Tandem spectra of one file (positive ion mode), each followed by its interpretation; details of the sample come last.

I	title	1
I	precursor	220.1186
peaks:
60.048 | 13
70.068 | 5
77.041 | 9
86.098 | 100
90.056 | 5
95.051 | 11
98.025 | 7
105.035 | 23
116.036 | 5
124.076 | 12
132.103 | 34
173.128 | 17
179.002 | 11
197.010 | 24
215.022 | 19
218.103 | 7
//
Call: [M+H]+ of C9H17NO5, probably pantothenic acid, CC(C)(CO)C(O)C(=O)NCCC(=O)O. Likely class: Organooxygen compounds. A better scan would help confirm this. Eluted at 36 s.
Annotated peaks: m/z 132.103 C6H14NO2+ (C3H4O3 lost) | m/z 124.076 C7H10NO+ (C2H8O4 lost) | m/z 116.036 C4H6NO3+ (piece *C(=O)NCCC(=O)O) | m/z 105.035 C7H5O+ | m/z 98.025 C4H4NO2+ | m/z 90.056 C3H8NO2+ | m/z 86.098 C5H12N+
Possible structures for C9H17NO5 [M+H]+ (probability): pantothenic acid, CC(C)(CO)C(O)C(=O)NCCC(=O)O, p=84% | none of these, p=16%

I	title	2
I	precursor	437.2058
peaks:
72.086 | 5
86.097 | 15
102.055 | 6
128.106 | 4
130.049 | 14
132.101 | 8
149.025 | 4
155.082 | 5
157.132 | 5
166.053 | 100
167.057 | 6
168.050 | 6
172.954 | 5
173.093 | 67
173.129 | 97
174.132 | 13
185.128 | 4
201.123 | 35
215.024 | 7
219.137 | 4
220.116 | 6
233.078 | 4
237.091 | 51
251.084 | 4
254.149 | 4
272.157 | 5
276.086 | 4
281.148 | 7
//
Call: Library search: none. Formula: undetermined. Low-mass fragments fit 102.055 C4H8NO2+, 86.097 C5H12N+. Eluted at 38 s.

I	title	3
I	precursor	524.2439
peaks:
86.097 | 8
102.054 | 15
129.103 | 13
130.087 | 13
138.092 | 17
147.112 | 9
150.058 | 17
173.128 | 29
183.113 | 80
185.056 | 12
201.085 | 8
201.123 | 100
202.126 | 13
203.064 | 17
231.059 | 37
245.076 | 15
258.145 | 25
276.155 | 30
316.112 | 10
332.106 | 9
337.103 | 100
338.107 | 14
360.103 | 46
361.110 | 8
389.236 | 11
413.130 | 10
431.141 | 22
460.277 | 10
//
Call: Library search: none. Formula: undetermined. Low-mass fragments fit 102.054 C4H8NO2+, 86.097 C5H12N+. Eluted at 146 s.

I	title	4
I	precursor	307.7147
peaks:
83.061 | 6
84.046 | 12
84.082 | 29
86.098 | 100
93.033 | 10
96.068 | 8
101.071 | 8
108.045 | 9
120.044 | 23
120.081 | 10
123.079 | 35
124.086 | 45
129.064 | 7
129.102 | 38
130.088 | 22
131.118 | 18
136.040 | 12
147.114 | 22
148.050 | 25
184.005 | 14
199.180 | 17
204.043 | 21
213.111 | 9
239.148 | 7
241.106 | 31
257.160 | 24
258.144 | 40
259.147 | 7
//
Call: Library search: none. Formula: undetermined. Low-mass fragments fit 101.071 C4H9N2O+, 86.098 C5H12N+, 84.082 C5H10N+, 84.046 C4H6NO+, 83.061 C4H7N2+. Possible markers: 86.098 (leucine or isoleucine immonium), 84.082 (lysine or pipecolate immonium). Eluted at 160 s.

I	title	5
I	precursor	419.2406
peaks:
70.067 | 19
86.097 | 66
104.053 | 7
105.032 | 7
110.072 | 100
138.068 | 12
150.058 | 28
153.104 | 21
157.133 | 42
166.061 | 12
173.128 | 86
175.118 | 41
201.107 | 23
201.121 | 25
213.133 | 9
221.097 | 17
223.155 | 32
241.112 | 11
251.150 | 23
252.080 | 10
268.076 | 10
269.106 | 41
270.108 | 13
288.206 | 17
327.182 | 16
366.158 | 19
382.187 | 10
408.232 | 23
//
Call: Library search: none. Formula: undetermined. Low-mass fragments fit 86.097 C5H12N+, 70.067 C4H8N+. Possible markers: 86.097 (leucine or isoleucine immonium), 70.067 (proline immonium). Eluted at 174 s.

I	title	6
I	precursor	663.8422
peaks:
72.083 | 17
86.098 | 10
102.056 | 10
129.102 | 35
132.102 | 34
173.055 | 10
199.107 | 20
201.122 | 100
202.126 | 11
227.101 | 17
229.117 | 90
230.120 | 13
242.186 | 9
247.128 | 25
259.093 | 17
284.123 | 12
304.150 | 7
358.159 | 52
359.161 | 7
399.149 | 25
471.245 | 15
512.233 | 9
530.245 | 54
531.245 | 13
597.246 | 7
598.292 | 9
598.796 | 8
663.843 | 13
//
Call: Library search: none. Formula: undetermined. Low-mass fragments fit 102.056 C4H8NO2+, 86.098 C5H12N+. Eluted at 188 s.

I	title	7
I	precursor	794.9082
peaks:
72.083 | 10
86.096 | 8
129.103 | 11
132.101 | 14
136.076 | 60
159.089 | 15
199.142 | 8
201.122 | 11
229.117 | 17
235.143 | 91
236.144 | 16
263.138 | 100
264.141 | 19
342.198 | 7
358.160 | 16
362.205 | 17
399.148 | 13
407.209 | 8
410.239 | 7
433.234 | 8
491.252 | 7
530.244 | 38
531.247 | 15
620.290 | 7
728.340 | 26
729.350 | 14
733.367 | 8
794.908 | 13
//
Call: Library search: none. Formula: undetermined. Low-mass fragments fit 86.096 C5H12N+, 72.083 C4H10N+. Eluted at 208 s.

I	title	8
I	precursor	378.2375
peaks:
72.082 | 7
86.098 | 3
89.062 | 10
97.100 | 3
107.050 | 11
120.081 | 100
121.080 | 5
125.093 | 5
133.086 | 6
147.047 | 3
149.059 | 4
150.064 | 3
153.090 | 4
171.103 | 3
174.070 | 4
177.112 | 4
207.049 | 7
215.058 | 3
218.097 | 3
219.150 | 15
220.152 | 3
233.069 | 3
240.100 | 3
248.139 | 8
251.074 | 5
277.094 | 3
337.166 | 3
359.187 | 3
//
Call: Ion C20H32N3O4+, likely [M+H]+ of C20H31N3O4; structure open. Eluted at 216 s.
Annotated peaks: m/z 248.139 C13H18N3O2+ | m/z 219.150 C13H19N2O+ | m/z 149.059 C9H9O2+ | m/z 120.081 C8H10N+ | m/z 107.050 C7H7O+ | m/z 72.082 C4H10N+
Possible structures for C20H31N3O4 [M+H]+ (probability): Phe-Ile-Val, CCC(C)C(NC(=O)C(N)Cc1ccccc1)C(=O)NC(C(=O)O)C(C)C, p=10% | Phe-Val-Ile, CCC(C)C(NC(=O)C(NC(=O)C(N)Cc1ccccc1)C(C)C)C(=O)O, p=8% | Phe-Leu-Val, CC(C)CC(NC(=O)C(N)Cc1ccccc1)C(=O)NC(C(=O)O)C(C)C, p=7% | Phe-Val-Leu, CC(C)CC(NC(=O)C(NC(=O)C(N)Cc1ccccc1)C(C)C)C(=O)O, p=7% | Val-Phe-Leu, CC(C)CC(NC(=O)C(Cc1ccccc1)NC(=O)C(N)C(C)C)C(=O)O, p=5% | none of these, p=63%

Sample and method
Organism: Homo sapiens
MS platform: maXis
Preparation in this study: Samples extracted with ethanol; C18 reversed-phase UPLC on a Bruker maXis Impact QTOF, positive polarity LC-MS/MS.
Method: C18 RP-UPLC maXis Impact positive mode
Material: oral cavity swab
Clinical group: healthy late preterm infant
